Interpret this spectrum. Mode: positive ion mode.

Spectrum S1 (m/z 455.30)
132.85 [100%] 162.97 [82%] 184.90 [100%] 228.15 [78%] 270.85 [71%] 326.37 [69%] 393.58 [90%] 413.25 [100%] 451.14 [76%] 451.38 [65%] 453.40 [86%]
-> Best ion formula, uncertain: C27H44KO3+. This ion alone may not settle the call. RT 9.8 min.

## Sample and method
Organism or sample type: Cyanobacteria
Instrument: maXis
Preparation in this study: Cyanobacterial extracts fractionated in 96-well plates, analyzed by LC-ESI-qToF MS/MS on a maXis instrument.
Method: LC-ESI-qToF MS/MS, maXis
Title: Cyanobacteria
Repository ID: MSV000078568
